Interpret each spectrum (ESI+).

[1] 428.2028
184.0751:100 104.1073:52[C5H14NO+] 428.2065:15[C17H35NO9P+ (precursor)] 245.1346:7 410.1804:7 410.1661:4 73.0663:3 162.0567:3
Call: Probably LPC 9:1;O2, C17H34NO9P, as [M+H]+.

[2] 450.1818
391.1089:100[C14H25NaO9P+ (loss of C3H9N)] 104.1038:42 267.1155:26[C14H20O3P+] 365.0999:19 59.0597:13 146.9780:13 245.1384:13 86.0845:6 98.9858:6 171.1001:6
Call: Probably LPC 9:1;O2, C17H34NO9P, as [M+Na]+. This ion alone may not settle the call.

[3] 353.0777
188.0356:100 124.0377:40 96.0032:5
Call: [2M+Na]+ of C5H11NO3S; best candidate, uncertain: Methionine sulfoxide, C[S+]([O-])CCC(N)C(=O)O. This ion alone may not settle the call.

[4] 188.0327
100.0738:100[C5H10NO+ (loss of HNaO2S)] 124.0362:80[C4H7NNaO2+ (loss of CH4OS)] 142.0833:80 70.0654:60[C4H8N+] 128.0694:60[C4H11NNaO2+ (loss of COS)] 72.0424:40 96.0060:40 97.0133:40 79.0559:20 43.0201:17
Call: [M+Na]+ of C5H11NO3S; best candidate, uncertain: Methionine sulfoxide, C[S+]([O-])CCC(N)C(=O)O. This ion alone may not settle the call.

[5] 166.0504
56.0500:100[C3H6N+] 74.0238:100[C2H4NO2+ (loss of C3H8OS)] 75.0264:10 46.0289:10[CH4NO+] 102.0550:10[C4H8NO2+ (*CCC(N)C(=O)O)] 84.0449:7[C4H6NO+ (loss of CH6O2S)] 65.0057:6[CH5OS+] 85.0276:3 149.0263:3 74.0588:3
Call: [M+H]+ of C5H11NO3S, probably Methionine sulfoxide, C[S+]([O-])CCC(N)C(=O)O.
Ranked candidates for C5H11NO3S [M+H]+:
  Methionine sulfoxide, C[S+]([O-])CCC(N)C(=O)O 0.72
  something else 0.28

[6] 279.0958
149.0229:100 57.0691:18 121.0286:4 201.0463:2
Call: The ion is C18H16OP+. Much of the strong signal is not assigned to this ion.

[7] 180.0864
45.0331:100[C2H5O+] 57.0691:23[C4H9+] 41.0387:7[C3H5+] 74.0250:5 55.0537:4 56.0511:3 96.0636:3 134.0668:3 137.0818:3 180.0850:3[C6H14NO5+ (precursor)]
Call: Tentative composition C6H14NO5+. This ion alone may not settle the call.

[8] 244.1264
70.0655:100[C4H8N+] 130.0470:9 147.0774:6[C5H11N2O3+ (loss of C5H7NO)] 84.0463:4 130.0454:4
Call: Likely Pro-Gln, NC(=O)CCC(NC(=O)C1CCCN1)C(=O)O or a close isomer (C10H17N3O4, [M+H]+). Likely class: Carboxylic acids and derivatives.
Ranked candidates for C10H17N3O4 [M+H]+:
  Pro-Gln, NC(=O)CCC(NC(=O)C1CCCN1)C(=O)O 0.81
  something else 0.19

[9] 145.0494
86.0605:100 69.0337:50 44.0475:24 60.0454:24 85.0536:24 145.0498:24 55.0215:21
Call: The ion is C6H9O4+. This ion alone may not settle the call. Much of the strong signal is not assigned to this ion.

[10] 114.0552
43.0303:100 68.0489:100[C4H6N+ (loss of CH2O2)] 44.0139:80[CH2NO+ (loss of C4H6O)] 41.0387:60[C3H5+ (loss of C2H3NO2)] 97.0520:60 55.0548:40[C4H7+ (loss of CHNO2)] 72.0531:40 41.0333:20 72.0793:20
Call: Tentative composition C5H8NO2+.

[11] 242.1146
95.0600:100[C5H7N2+] 138.0989:14 152.1161:14 58.0632:9[C3H8N+] 84.0424:9[C4H6NO+] 83.0603:5[C4H7N2+] 96.0390:5 109.0494:5[C3H9O4+] 151.0953:5 60.0476:4
Call: Tentative composition C10H16N3O4+.

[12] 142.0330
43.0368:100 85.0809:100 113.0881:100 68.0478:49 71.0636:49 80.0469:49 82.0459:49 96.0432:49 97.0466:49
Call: The ion is C6H8NOS+. May be an in-source fragment. Much of the strong signal is not assigned to this ion.

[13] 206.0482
84.0425:100[C4H6NO+] 80.0481:95[C5H6N+] 58.9936:69[C2H3S+] 142.0300:58[C6H8NOS+ (loss of CH2O2 + H2O)] 114.0358:43[C5H8NS+ (loss of C2H4O4)] 85.0291:40[C4H5O2+] 86.9895:32[C3H3OS+] 56.0502:26[C3H6N+] 83.0118:20[C4H3O2+] 98.9894:17[C4H3OS+]
Call: Likely formula C7H11NO4S ([M+H]+, ion C7H12NO4S+).
Ranked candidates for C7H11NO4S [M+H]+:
  4-[[(1R)-1-carboxy-2-sulfanylethyl]amino]but-2-enoic acid, O=C(O)C=CCNC(CS)C(=O)O 0.17
  O=C(O)CCC1NC(C(=O)O)CS1 (in silico) 0.13
  4-[(2R)-2-amino-2-carboxyethyl]sulfanylbut-2-enoic acid, NC(CSCC=CC(=O)O)C(=O)O 0.04
  something else 0.66

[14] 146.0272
86.0591:100[C4H8NO+ (loss of COS)] 72.0792:77 58.9967:39[C2H3S+ (loss of C3H5NO2)] 68.0500:39[C4H6N+ (loss of CH2O2S)] 87.0456:20[C4H7O2+ (loss of CHNS)] 43.0155:10 45.0303:10 84.0835:10 77.0040:8
Call: Tentative composition C5H8NO2S+. May be an in-source fragment.

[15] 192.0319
100.0206:100[C4H6NS+ (loss of C2H4O4)] 58.9936:70[C2H3S+] 86.9881:59[C3H3OS+] 42.0341:21[C2H4N+] 88.0392:15[C3H6NO2+] 146.0228:15 104.9995:12[C3H5O2S+ (loss of C3H5NO2)] 57.9873:6 146.0160:3 92.0145:3
Call: [M+H]+ of C6H9NO4S; best candidate, uncertain: 2-methyl-1,3-thiazolidine-2,4-dicarboxylic acid, CC1(C(=O)O)NC(C(=O)O)CS1.
Ranked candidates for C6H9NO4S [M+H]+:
  2-methyl-1,3-thiazolidine-2,4-dicarboxylic acid, CC1(C(=O)O)NC(C(=O)O)CS1 0.59
  2-(carboxymethyl)-1,3-thiazolidine-4-carboxylic acid, O=C(O)CC1NC(C(=O)O)CS1 0.06
  thiomorpholine-3,5-dicarboxylic acid, O=C(O)C1CSCC(C(=O)O)N1 0.06
  thiomorpholine-2,5-dicarboxylic acid, O=C(O)C1CSC(C(=O)O)CN1 0.05
  2-methyl-1,3-thiazolidine-2,5-dicarboxylic acid, CC1(C(=O)O)NCC(C(=O)O)S1 0.04
  something else 0.20

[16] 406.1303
406.1287:100[C14H25NNaO11+ (precursor)] 112.0538:20 388.1168:19[C14H23NNaO10+ (loss of H2O)] 104.0688:12[C4H10NO2+] 244.0842:9 305.0836:9 207.0356:6 226.0649:6 281.0418:3 87.0432:3[C4H7O2+]
Call: Tentative composition C14H25NNaO11+.

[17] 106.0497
60.0454:100[C2H6NO+ (loss of CH2O2)] 42.0350:95[C2H4N+ (loss of CH2O2 + H2O)] 91.0549:14 43.0183:8[C2H3O+ (loss of CH5NO2)] 57.0691:5 78.0316:3 71.0351:2 71.0398:2
Call: [M+H]+ of C3H7NO3, probably SERINE, NC(CO)C(=O)O.
Ranked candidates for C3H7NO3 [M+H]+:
  SERINE, NC(CO)C(=O)O 0.77
  something else 0.23

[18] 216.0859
70.0654:100[C4H8N+ pyrrolinium (proline/pyrrolidine immonium)] 124.0753:34[C7H10NO+ (loss of C2H4O4)] 114.0536:26[C5H8NO2+ (*N1CCCC1C(=O)O)] 198.0780:25[C9H12NO4+ (loss of H2O)] 170.0820:22[C8H12NO3+ (loss of CH2O2)] 116.0713:16[C5H10NO2+ (*N1CCCC1C(=O)O)] 73.0267:7[C3H5O2+] 101.0261:7 55.0215:5 152.0779:5
Call: [M+H]+ of C9H13NO5, probably Succinyl-L-proline, O=C(O)CCC(=O)N1CCCC1C(=O)O.
Ranked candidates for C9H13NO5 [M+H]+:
  Succinyl-L-proline, O=C(O)CCC(=O)N1CCCC1C(=O)O 0.76
  something else 0.24

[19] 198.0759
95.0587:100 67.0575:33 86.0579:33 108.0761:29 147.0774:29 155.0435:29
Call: The ion is C9H12NO4+. This ion alone may not settle the call.

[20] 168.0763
95.0587:100[C5H7N2+ (loss of C2H3NO2)] 56.0491:13[C3H6N+] 81.0439:10[C4H5N2+ (loss of C3H5NO2)] 74.0215:7 83.0641:7 109.0802:7 56.0449:3 68.0512:3 153.1316:3
Call: [M+H]+ of C7H9N3O2; best candidate, uncertain: Spinacine, O=C(O)C1Cc2[nH]cnc2CN1.
Ranked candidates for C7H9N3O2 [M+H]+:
  Spinacine, O=C(O)C1Cc2[nH]cnc2CN1 0.62
  2-amino-3-pyridazin-3-ylpropanoic acid, NC(Cc1cccnn1)C(=O)O 0.06
  something else 0.32

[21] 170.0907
96.0665:100 95.0600:36[C5H7N2+ (loss of C2H5NO2)] 109.0743:24[C6H9N2+ (loss of CH3NO2)] 97.0769:22[C5H9N2+ (loss of C2H3NO2)] 83.0615:10[C4H7N2+ (loss of C3H5NO2)] 68.0500:10[C4H6N+] 125.0710:7[C6H9N2O+ (loss of CH3NO)] 124.0847:6 93.0588:5 81.0451:2
Call: Likely formula C7H11N3O2 ([M+H]+, ion C7H12N3O2+).
Ranked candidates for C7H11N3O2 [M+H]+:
  1-Methyl-L-histidine, Cn1cnc(CC(N)C(=O)O)c1 0.29
  3-methylhistidine, Cn1cncc1CC(N)C(=O)O 0.12
  something else 0.59

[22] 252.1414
104.1072:100[C5H14NO+] 132.1024:13[C6H14NO2+] 73.0279:8[C3H5O2+] 60.0801:6[C3H10N+] 86.0981:3 252.1412:3[C10H22NO6+ (precursor)]
Call: Likely formula C10H22NO6 ([M]+, ion C10H22NO6+).
Ranked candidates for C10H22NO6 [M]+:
  C[N+](C)(C)CCOC(=O)C(O)C(O)C(O)CO (in silico) 0.20
  something else 0.80

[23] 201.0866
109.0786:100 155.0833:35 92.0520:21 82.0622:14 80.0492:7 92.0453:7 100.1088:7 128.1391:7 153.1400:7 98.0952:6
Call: Tentative composition C8H13N2O4+. The call may need more than this one scan. Much of the strong signal is not assigned to this ion.

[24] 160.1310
55.0547:100[C4H7+] 60.0801:30[C3H10N+] 83.0486:28[C5H7O+ (loss of C3H11NO)] 101.0584:12[C5H9O2+ (loss of C3H9N)] 59.0506:10[C3H7O+] 43.0192:7[C2H3O+]
Call: [M]+ of C8H18NO2; best candidate, uncertain: 5-Aminovaleric acid betaine, C[N+](C)(C)CCCCC(=O)[O-].
Ranked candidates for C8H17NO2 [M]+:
  5-Aminovaleric acid betaine, C[N+](C)(C)CCCCC(=O)[O-] 0.69
  4-aminovaleric acid betaine, CC(CCC(=O)[O-])[N+](C)(C)C 0.05
  something else 0.26

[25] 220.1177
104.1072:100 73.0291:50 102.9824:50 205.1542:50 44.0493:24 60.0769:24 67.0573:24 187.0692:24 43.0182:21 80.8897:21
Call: Tentative composition C9H18NO5+.

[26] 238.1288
104.1072:100[C5H14NO+] 132.1040:14 220.1142:8 73.0279:6[C3H5O2+] 86.0941:4 132.0927:4 60.0790:3
Call: Tentative composition C9H20NO6+. This ion alone may not settle the call.

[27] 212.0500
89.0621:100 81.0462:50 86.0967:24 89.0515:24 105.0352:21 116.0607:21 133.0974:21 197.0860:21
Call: The ion is C7H11NNaO5+. This ion alone may not settle the call. Much of the strong signal is not assigned to this ion.

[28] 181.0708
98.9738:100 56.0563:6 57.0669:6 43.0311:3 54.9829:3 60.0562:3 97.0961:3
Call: Tentative composition C6H13O6+. This ion alone may not settle the call. Much of the strong signal is not assigned to this ion.

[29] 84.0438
42.0321:100[C2H4N+ (loss of C2H2O)] 43.0338:14
Call: Tentative composition C4H6NO+. May be an in-source fragment.

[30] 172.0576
84.0435:100[C4H6NO+ (loss of C3H4O3)] 42.0331:4[C2H4N+] 56.0489:4[C3H6N+] 109.0683:2 130.0451:2
Call: Tentative composition C7H10NO4+.

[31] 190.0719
84.0436:100[C4H6NO+] 130.0485:14[C5H8NO3+ (*CC(NC(C)=O)C(=O)O)] 102.0537:12[C4H8NO2+ (loss of C3H4O3)] 43.0183:5[C2H3O+] 56.0501:4
Call: [M+H]+ of C7H11NO5, probably N-acetyl-dl-glutamic acid, CC(=O)NC(CCC(=O)O)C(=O)O.
Ranked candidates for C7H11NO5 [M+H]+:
  N-acetyl-dl-glutamic acid, CC(=O)NC(CCC(=O)O)C(=O)O 0.85
  something else 0.15

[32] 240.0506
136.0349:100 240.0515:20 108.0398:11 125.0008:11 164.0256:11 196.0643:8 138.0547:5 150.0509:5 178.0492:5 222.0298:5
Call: Tentative composition C10H10NO6+. Much of the strong signal is not assigned to this ion.

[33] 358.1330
143.0332:100[C6H7O4+] 97.0287:41[C5H5O2+] 69.0314:41 161.0444:17[C6H9O5+] 85.0252:13 341.1002:10 57.0310:6 101.0206:6 127.0399:6[C6H7O3+] 145.0535:6
Call: Likely formula C12H20O11 ([M+NH4]+, ion C12H24NO11+).

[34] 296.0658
104.1073:100[C5H14NO+ choline] 86.0955:21[C5H12N+] 149.0213:8 236.9917:3
Call: [M+K]+ of C8H20NO6P, probably Glycero-3-phosphocholine, C[N+](C)(C)CCOP(=O)([O-])OCC(O)CO.
Ranked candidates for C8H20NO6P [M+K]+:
  Glycero-3-phosphocholine, C[N+](C)(C)CCOP(=O)([O-])OCC(O)CO 0.85
  something else 0.15
